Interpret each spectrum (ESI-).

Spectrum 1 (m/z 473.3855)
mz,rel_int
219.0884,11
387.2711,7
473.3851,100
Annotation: Tentative composition C27H53O6-. A better scan would help confirm this. Confidence 0.82. RT = 617 s.
Peaks:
- 219.0884: C9H15O6-
- 473.3851: C27H53O6- precursor

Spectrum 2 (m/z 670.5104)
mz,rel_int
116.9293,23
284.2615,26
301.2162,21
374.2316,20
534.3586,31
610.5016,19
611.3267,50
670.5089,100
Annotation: Tentative composition C38H72NO6S-. A better scan would help confirm this. RT = 617 s

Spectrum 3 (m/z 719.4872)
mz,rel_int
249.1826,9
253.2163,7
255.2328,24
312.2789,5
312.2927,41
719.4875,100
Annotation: Ion formula C38H72O10P-; adduct and structure open. A better scan would help confirm this. RT = 604 s

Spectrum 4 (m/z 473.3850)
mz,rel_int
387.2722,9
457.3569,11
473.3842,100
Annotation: Tentative composition C27H53O6-. Another ion of the same compound would help confirm this. RT = 614 s

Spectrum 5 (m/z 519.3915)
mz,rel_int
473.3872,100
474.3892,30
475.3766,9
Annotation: Tentative composition C28H55O8-. RT = 603 s

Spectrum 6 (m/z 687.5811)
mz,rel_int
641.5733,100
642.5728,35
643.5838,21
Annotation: Likely inorganic or metal-containing ion. Confidence 0.80. RT = 619 s

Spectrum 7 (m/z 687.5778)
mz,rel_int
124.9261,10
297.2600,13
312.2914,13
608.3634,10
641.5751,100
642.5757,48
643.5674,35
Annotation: Likely inorganic or metal-containing ion. Confidence 0.80. RT = 626 s

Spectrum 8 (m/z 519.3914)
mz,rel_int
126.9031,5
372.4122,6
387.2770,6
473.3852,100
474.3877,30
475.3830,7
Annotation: Ion formula C28H55O8-; adduct and structure open. A better scan would help confirm this. Confidence 0.96. RT = 624 s.
Peaks:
- 387.2770: C21H39O6-
- 473.3852: C27H53O6- (CH2O2 lost)

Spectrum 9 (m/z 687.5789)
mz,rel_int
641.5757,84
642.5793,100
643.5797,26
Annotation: Likely inorganic or metal-containing ion. Confidence 0.80. RT = 620 s

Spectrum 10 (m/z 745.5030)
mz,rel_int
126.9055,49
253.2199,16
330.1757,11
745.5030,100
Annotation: Tentative composition C40H74O10P-. RT = 608 s

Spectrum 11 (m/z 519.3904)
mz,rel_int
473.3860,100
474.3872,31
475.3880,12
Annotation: Tentative composition C28H55O8-. Confidence 0.72. RT = 613 s.
Peaks:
- 473.3860: C27H53O6- (CH2O2 lost)

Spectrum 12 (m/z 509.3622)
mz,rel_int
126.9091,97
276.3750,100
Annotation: Tentative composition C27H54ClO6-. Another ion of the same compound would help confirm this. Much of the strong signal is not assigned to this ion. RT = 615 s

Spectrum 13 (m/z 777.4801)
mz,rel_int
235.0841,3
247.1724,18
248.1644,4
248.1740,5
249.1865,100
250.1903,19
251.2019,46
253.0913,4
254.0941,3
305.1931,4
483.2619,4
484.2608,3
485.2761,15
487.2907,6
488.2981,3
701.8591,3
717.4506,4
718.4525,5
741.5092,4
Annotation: Tentative composition C43H69O12-. Confidence 0.51. RT = 604 s.
Peaks:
- 249.1865: C16H25O2-
- 251.2019: C16H27O2-
- 483.2619: C25H39O9-
- 485.2761: C25H41O9-
- 487.2907: C25H43O9-

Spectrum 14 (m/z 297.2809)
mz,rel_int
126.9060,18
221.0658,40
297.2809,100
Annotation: Ion formula C19H37O2-; adduct and structure open. A better scan would help confirm this. RT = 630 s

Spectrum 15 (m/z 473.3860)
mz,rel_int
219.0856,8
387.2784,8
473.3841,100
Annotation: Tentative composition C27H53O6-. A better scan would help confirm this. RT = 626 s

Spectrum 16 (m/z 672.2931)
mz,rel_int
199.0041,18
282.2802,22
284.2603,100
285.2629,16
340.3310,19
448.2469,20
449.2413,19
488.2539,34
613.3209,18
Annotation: Unassigned. RT = 602 s

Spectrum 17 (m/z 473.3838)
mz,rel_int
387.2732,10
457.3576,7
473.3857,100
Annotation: Tentative composition C27H53O6-. A better scan would help confirm this. RT = 628 s

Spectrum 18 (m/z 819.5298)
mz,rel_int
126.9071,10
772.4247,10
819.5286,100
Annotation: Tentative composition C43H79O12S-. A better scan would help confirm this. RT = 600 s

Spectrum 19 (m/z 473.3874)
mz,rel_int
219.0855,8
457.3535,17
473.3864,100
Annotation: Tentative composition C27H53O6-. A better scan would help confirm this. Confidence 0.82. RT = 615 s.
Peaks:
- 457.3535: C26H49O6- (CH4 lost)
- 473.3864: C27H53O6- precursor

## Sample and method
Sample origin: Asparagopsis taxiformis
Instrument: Bruker timsTOF
This injection: time: Winter; sampling year: 2023; material: gametophyte thalli; extract: crude extract; fractiontype: Crude; chromatography: Reversed phase; Phenomenex Kinetex C18 (50 x 2.1mm,1.7um)
Data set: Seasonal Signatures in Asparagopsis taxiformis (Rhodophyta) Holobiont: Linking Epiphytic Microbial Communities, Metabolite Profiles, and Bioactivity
